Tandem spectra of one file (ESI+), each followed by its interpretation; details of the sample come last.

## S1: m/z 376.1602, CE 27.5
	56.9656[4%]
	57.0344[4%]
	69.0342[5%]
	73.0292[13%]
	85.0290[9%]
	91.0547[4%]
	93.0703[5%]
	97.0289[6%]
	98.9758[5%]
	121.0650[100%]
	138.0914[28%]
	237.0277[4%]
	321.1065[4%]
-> Ion formula probably C16H26NO9+. Confidence 0.57.
Peak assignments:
m/z 57.0344 C3H5O+
m/z 69.0342 C4H5O+
m/z 73.0292 C3H5O2+
m/z 85.0290 C4H5O2+
m/z 91.0547 C7H7+
m/z 93.0703 C7H9+
m/z 97.0289 C5H5O2+
m/z 121.0650 C8H9O+
m/z 138.0914 C8H12NO+

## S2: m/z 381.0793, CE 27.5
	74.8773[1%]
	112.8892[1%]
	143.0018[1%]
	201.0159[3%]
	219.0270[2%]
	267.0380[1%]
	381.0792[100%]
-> Ion formula probably C15H18NaO10+. Confidence 0.88.
Peak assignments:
m/z 201.0159 C9H6NaO4+
m/z 219.0270 C9H8NaO5+
m/z 381.0792 precursor

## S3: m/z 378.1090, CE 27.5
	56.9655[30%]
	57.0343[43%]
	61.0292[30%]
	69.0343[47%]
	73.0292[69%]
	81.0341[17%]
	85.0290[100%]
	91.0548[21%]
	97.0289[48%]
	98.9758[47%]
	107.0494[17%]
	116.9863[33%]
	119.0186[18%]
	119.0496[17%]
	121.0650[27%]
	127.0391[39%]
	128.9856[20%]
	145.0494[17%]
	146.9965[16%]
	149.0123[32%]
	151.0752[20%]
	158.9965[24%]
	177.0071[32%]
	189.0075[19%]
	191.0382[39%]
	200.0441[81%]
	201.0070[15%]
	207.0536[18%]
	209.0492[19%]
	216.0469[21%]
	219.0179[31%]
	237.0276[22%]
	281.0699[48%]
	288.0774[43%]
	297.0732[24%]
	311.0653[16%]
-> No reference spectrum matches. No confident formula. Small ions: 127.0391 C6H7O3+, 121.0650 C8H9O+, 107.0494 C7H7O+, 97.0289 C5H5O2+, 91.0548 C7H7+, 85.0290 C4H5O2+, 81.0341 C5H5O+. Commonly read as 91.0548 (benzyl or tropylium), though other structures fit.

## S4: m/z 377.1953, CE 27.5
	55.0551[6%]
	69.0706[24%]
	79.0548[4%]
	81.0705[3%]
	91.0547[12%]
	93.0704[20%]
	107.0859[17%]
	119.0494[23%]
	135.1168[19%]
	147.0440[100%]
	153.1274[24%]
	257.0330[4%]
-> C21H29O6+; most likely C21H28O6 as [M+H]+. No structure assigned. Class: Cinnamic acids and derivatives. Confidence 0.86.
Peak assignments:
m/z 55.0551 C4H7+
m/z 69.0706 C5H9+
m/z 79.0548 C6H7+
m/z 91.0547 C7H7+
m/z 93.0704 C7H9+
m/z 107.0859 C8H11+
m/z 119.0494 C8H7O+
m/z 135.1168 C10H15+
m/z 147.0440 C9H7O2+
m/z 153.1274 C10H17O+

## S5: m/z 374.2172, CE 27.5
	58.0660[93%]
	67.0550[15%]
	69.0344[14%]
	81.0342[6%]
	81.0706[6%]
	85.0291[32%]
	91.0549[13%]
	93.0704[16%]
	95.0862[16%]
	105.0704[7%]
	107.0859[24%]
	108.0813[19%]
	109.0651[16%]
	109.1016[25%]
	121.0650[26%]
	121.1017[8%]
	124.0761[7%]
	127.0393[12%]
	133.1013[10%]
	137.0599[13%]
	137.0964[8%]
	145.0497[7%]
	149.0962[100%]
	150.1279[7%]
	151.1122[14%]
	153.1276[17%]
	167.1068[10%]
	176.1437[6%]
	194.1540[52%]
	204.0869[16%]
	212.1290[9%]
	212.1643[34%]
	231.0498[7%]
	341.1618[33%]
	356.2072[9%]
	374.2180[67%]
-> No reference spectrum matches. No confident formula. Losses from the precursor: C6H10O5 to 212.1643, C6H12O6 to 194.1540. Small ions: 153.1276 C10H17O+, 151.1122 C10H15O+, 150.1279 C10H16N+, 149.0962 C10H13O+, 145.0497 C6H9O4+, 137.0964 C9H13O+, 137.0599 C8H9O2+, 133.1013 C10H13+, 127.0393 C6H7O3+, 124.0761 C7H10NO+, 121.1017 C9H13+, 121.0650 C8H9O+, 109.1016 C8H13+, 109.0651 C7H9O+, 108.0813 C7H10N+, 107.0859 C8H11+, 105.0704 C8H9+, 95.0862 C7H11+, 93.0704 C7H9+, 91.0549 C7H7+, 85.0291 C4H5O2+, 81.0706 C6H9+, 81.0342 C5H5O+.

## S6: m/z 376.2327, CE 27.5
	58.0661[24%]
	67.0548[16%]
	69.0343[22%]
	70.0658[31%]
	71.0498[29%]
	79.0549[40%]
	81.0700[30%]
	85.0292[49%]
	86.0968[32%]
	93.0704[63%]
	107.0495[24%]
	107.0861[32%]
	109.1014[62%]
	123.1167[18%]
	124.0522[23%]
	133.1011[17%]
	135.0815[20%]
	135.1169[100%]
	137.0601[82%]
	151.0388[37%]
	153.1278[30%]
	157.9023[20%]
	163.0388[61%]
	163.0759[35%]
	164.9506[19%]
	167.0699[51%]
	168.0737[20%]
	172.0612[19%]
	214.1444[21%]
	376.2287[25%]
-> Ion formula probably C18H34NO7+. Confidence 0.86.
Peak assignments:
m/z 58.0661 C3H8N+
m/z 67.0548 C5H7+
m/z 69.0343 C4H5O+
m/z 70.0658 C4H8N+
m/z 71.0498 C4H7O+
m/z 79.0549 C6H7+
m/z 81.0700 C6H9+
m/z 85.0292 C4H5O2+
m/z 86.0968 C5H12N+
m/z 93.0704 C7H9+
m/z 107.0495 C7H7O+
m/z 107.0861 C8H11+
m/z 109.1014 C8H13+
m/z 123.1167 C9H15+
m/z 124.0522 C7H8O2+•
m/z 133.1011 C10H13+
m/z 135.0815 C9H11O+
m/z 135.1169 C10H15+
m/z 137.0601 C8H9O2+
m/z 151.0388 C8H7O3+
m/z 153.1278 C10H17O+
m/z 163.0388 C9H7O3+
m/z 163.0759 C10H11O2+
m/z 167.0699 C9H11O3+
m/z 172.0612 C7H10NO4+
m/z 214.1444 C11H20NO3+

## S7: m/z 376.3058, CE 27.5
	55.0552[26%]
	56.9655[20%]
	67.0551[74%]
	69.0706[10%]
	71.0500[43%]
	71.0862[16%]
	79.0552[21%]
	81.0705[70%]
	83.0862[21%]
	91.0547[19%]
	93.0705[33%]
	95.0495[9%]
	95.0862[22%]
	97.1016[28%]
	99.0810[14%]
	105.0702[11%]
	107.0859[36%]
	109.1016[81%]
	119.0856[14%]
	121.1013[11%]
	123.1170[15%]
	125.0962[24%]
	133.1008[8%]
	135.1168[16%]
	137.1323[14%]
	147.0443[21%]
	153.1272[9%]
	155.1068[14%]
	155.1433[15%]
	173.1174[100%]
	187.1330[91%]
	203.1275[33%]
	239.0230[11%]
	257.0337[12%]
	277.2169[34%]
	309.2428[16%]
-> C20H42NO5+; most likely C20H38O5 as [M+NH4]+. No structure assigned. Class: Fatty Acyls. Confidence 0.88.
Peak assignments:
m/z 55.0552 C4H7+
m/z 67.0551 C5H7+
m/z 69.0706 C5H9+
m/z 71.0500 C4H7O+
m/z 71.0862 C5H11+
m/z 79.0552 C6H7+
m/z 81.0705 C6H9+
m/z 83.0862 C6H11+
m/z 91.0547 C7H7+
m/z 93.0705 C7H9+
m/z 95.0495 C6H7O+
m/z 95.0862 C7H11+
m/z 97.1016 C7H13+
m/z 99.0810 C6H11O+
m/z 105.0702 C8H9+
m/z 107.0859 C8H11+
m/z 109.1016 C8H13+
m/z 119.0856 C9H11+
m/z 121.1013 C9H13+
m/z 123.1170 C9H15+
m/z 125.0962 C8H13O+
m/z 133.1008 C10H13+
m/z 135.1168 C10H15+
m/z 137.1323 C10H17+
m/z 153.1272 C10H17O+
m/z 155.1068 C9H15O2+
m/z 155.1433 C10H19O+
m/z 173.1174 C9H17O3+
m/z 187.1330 C10H19O3+
m/z 203.1275 C10H19O4+
m/z 277.2169 C18H29O2+ (C2H13NO3 lost)
m/z 309.2428 C19H33O3+ (CH9NO2 lost)

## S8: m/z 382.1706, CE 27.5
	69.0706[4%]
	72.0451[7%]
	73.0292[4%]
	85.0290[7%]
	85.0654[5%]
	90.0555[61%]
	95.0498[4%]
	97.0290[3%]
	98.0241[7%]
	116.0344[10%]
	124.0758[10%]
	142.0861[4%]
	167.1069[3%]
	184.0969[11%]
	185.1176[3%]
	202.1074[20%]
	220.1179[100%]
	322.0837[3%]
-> [M+H]+ of C15H27NO10; a weak lead is CC(C)(COC1OC(CO)C(O)C(O)C1O)C(O)C(=O)NCCC(=O)O or something close to it. Confidence 0.67.
Peak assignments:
m/z 72.0451 C3H6NO+
m/z 73.0292 C3H5O2+
m/z 85.0290 C4H5O2+
m/z 85.0654 C5H9O+
m/z 90.0555 C3H8NO2+
m/z 95.0498 C6H7O+
m/z 98.0241 C4H4NO2+
m/z 116.0344 C4H6NO3+
m/z 124.0758 C7H10NO+
m/z 142.0861 C7H12NO2+
m/z 184.0969 C9H14NO3+
m/z 202.1074 C9H16NO4+
m/z 220.1179 C9H18NO5+
Ranked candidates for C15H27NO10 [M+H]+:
CC(C)(COC1OC(CO)C(O)C(O)C1O)C(O)C(=O)NCCC(=O)O 0.23
not listed 0.77

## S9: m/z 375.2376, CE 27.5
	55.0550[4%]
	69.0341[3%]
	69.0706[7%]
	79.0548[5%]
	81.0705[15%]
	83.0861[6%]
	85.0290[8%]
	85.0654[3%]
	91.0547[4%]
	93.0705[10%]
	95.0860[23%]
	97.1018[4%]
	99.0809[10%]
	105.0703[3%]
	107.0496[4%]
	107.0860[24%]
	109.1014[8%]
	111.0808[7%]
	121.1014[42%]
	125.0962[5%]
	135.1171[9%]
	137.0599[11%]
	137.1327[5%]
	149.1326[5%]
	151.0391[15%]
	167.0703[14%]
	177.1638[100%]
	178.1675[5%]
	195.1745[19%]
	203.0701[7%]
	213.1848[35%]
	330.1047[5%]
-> [M+H]+ of C19H34O7; a weak lead is Tsangane L 3-glucoside, CC1=C(CCC(C)O)C(C)(C)CC(OC2OC(CO)C(O)C(O)C2O)C1 or something close to it. Class: Prenol lipids. Confidence 0.62.
Peak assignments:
m/z 55.0550 C4H7+
m/z 69.0706 C5H9+
m/z 79.0548 C6H7+
m/z 81.0705 C6H9+
m/z 83.0861 C6H11+
m/z 85.0290 C4H5O2+
m/z 93.0705 C7H9+
m/z 95.0860 C7H11+
m/z 97.1018 C7H13+
m/z 99.0809 C6H11O+
m/z 107.0860 C8H11+
m/z 109.1014 C8H13+
m/z 111.0808 C7H11O+
m/z 121.1014 C9H13+
m/z 125.0962 C8H13O+
m/z 135.1171 C10H15+
m/z 137.0599 C8H9O2+
m/z 137.1327 C10H17+
m/z 149.1326 C11H17+
m/z 151.0391 C8H7O3+
m/z 167.0703 C9H11O3+
m/z 177.1638 C13H21+
m/z 195.1745 C13H23O+
m/z 203.0701 C12H11O3+
m/z 213.1848 C13H25O2+
Ranked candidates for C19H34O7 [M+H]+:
Tsangane L 3-glucoside, CC1=C(CCC(C)O)C(C)(C)CC(OC2OC(CO)C(O)C(O)C2O)C1 0.32
CC1=C(CCC(C)OC2OC(CO)C(O)C(O)C2O)C(C)(C)CC(O)C1 0.12
not listed 0.56

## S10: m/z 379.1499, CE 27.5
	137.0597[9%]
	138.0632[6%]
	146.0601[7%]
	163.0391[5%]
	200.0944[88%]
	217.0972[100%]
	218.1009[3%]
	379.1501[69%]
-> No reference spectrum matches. Tentative formulas, best first: C18H23N2O7+ (score 0.78, explains 88%). If right, neutral C18H22N2O7, [M+H]+. Assuming C18H23N2O7+: main product ions: 217.0972 C12H13N2O2+, 163.0391 C9H7O3+, 146.0601 C9H8NO+, 137.0597 C8H9O2+. Losses from the precursor: C6H10O5 to 217.0972.

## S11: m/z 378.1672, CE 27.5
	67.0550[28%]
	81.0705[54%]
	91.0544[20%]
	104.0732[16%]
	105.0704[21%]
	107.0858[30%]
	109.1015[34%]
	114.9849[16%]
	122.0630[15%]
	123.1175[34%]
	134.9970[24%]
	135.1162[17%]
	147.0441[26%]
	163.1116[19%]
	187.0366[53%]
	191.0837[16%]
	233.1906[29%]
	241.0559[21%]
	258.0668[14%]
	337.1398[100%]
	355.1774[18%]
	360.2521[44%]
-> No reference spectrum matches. No confident formula. Small ions: 163.1116 C11H15O+, 123.1175 C9H15+, 109.1015 C8H13+, 107.0858 C8H11+, 105.0704 C8H9+, 91.0544 C7H7+, 81.0705 C6H9+. Commonly read as 91.0544 (benzyl or tropylium), though other structures fit.

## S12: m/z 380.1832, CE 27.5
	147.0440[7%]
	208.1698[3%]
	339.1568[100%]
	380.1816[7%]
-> Ion formula probably C21H27NNaO4+. Confidence 0.75.
Peak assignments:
m/z 147.0440 C9H7O2+
m/z 339.1568 C19H24NaO4+ (C2H3N lost)
m/z 380.1816 precursor

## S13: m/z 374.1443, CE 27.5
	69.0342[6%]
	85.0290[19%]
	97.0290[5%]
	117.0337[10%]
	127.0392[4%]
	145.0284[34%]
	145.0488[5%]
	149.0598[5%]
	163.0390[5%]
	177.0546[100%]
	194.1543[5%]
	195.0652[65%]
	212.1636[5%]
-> [M+NH4]+ of C16H20O9; a weak lead is COc1cc(C=CC(=O)O)ccc1OC1OC(CO)C(O)C(O)C1O or something close to it. Class: Organooxygen compounds. Confidence 0.60.
Peak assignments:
m/z 69.0342 C4H5O+
m/z 85.0290 C4H5O2+
m/z 97.0290 C5H5O2+
m/z 117.0337 C8H5O+
m/z 127.0392 C6H7O3+
m/z 145.0284 C9H5O2+
m/z 145.0488 C6H9O4+
m/z 149.0598 C9H9O2+
m/z 163.0390 C9H7O3+
m/z 177.0546 C10H9O3+
m/z 194.1543 C12H20NO+
m/z 195.0652 C10H11O4+
Ranked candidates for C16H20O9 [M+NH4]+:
COc1cc(C=CC(=O)O)ccc1OC1OC(CO)C(O)C(O)C1O 0.60
Feruloyl Hexoside, COc1cc(C=CC(=O)OC2OC(CO)C(O)C(O)C2O)ccc1O 0.12
not listed 0.28

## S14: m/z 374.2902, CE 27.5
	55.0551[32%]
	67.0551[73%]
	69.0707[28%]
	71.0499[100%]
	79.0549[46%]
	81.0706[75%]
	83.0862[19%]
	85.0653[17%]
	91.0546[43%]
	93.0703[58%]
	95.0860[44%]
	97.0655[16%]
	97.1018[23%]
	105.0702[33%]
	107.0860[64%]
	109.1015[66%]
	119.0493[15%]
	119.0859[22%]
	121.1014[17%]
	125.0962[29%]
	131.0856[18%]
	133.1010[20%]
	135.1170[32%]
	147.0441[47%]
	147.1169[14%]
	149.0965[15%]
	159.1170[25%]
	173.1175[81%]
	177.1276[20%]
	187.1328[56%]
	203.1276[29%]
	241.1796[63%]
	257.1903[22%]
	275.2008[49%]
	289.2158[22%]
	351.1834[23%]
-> C20H40NO5+; most likely C20H36O5 as [M+NH4]+. No structure assigned. Confidence 0.84.
Peak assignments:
m/z 55.0551 C4H7+
m/z 67.0551 C5H7+
m/z 69.0707 C5H9+
m/z 71.0499 C4H7O+
m/z 79.0549 C6H7+
m/z 81.0706 C6H9+
m/z 83.0862 C6H11+
m/z 85.0653 C5H9O+
m/z 91.0546 C7H7+
m/z 93.0703 C7H9+
m/z 95.0860 C7H11+
m/z 97.0655 C6H9O+
m/z 97.1018 C7H13+
m/z 105.0702 C8H9+
m/z 107.0860 C8H11+
m/z 109.1015 C8H13+
m/z 119.0493 C8H7O+
m/z 119.0859 C9H11+
m/z 121.1014 C9H13+
m/z 125.0962 C8H13O+
m/z 131.0856 C10H11+
m/z 133.1010 C10H13+
m/z 135.1170 C10H15+
m/z 147.0441 C9H7O2+
m/z 147.1169 C11H15+
m/z 149.0965 C10H13O+
m/z 159.1170 C12H15+
m/z 173.1175 C9H17O3+
m/z 177.1276 C12H17O+
m/z 187.1328 C10H19O3+
m/z 203.1276 C10H19O4+
m/z 241.1796 C14H25O3+
m/z 257.1903 C18H25O+
m/z 275.2008 C18H27O2+ (C2H13NO3 lost)
m/z 289.2158 C19H29O2+ (CH11NO3 lost)

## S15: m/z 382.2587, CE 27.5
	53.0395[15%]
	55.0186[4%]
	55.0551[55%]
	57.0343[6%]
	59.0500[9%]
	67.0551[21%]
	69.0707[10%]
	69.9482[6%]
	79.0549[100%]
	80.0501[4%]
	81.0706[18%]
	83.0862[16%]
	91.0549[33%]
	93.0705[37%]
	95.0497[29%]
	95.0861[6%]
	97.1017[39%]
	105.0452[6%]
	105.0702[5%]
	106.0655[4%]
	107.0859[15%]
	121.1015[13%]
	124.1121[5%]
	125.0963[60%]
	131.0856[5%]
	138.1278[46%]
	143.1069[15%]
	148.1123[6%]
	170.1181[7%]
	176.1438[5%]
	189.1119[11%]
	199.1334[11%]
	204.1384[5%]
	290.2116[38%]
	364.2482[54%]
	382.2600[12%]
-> C21H36NO5+; most likely C21H35NO5 as [M+H]+. No structure assigned. Confidence 0.82.
Peak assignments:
m/z 53.0395 C4H5+
m/z 55.0186 C3H3O+
m/z 55.0551 C4H7+
m/z 57.0343 C3H5O+
m/z 59.0500 C3H7O+
m/z 67.0551 C5H7+
m/z 69.0707 C5H9+
m/z 79.0549 C6H7+
m/z 80.0501 C5H6N+
m/z 81.0706 C6H9+
m/z 83.0862 C6H11+
m/z 91.0549 C7H7+
m/z 93.0705 C7H9+
m/z 95.0497 C6H7O+
m/z 95.0861 C7H11+
m/z 97.1017 C7H13+
m/z 105.0702 C8H9+
m/z 106.0655 C7H8N+
m/z 107.0859 C8H11+
m/z 121.1015 C9H13+
m/z 124.1121 C8H14N+
m/z 125.0963 C8H13O+
m/z 131.0856 C10H11+
m/z 138.1278 C9H16N+
m/z 143.1069 C8H15O2+
m/z 148.1123 C10H14N+
m/z 170.1181 C9H16NO2+
m/z 176.1438 C12H18N+
m/z 189.1119 C9H17O4+
m/z 199.1334 C11H19O3+
m/z 204.1384 C13H18NO+
m/z 290.2116 C18H28NO2+ (C3H8O3 lost)
m/z 364.2482 C21H34NO4+ (H2O lost)
m/z 382.2600 precursor

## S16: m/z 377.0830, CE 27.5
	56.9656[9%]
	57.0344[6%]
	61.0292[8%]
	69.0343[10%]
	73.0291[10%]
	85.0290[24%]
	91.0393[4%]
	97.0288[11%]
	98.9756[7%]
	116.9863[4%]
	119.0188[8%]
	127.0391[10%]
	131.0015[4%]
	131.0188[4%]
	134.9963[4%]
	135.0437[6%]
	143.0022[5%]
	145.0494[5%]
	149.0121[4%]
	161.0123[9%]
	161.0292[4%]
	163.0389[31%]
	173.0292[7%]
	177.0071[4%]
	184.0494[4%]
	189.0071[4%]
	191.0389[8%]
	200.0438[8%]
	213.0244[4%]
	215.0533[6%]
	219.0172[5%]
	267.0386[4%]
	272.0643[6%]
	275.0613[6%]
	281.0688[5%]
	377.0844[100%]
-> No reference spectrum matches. No confident formula. Small ions: 127.0391 C6H7O3+, 97.0288 C5H5O2+, 91.0393 C3H7O3+, 85.0290 C4H5O2+.

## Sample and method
Organism listed for the study: Michelia maudiae
MS platform: Q Exactive
Project: Reference metabolome of Michelia maudiae, several tissues, redundant spectra removed
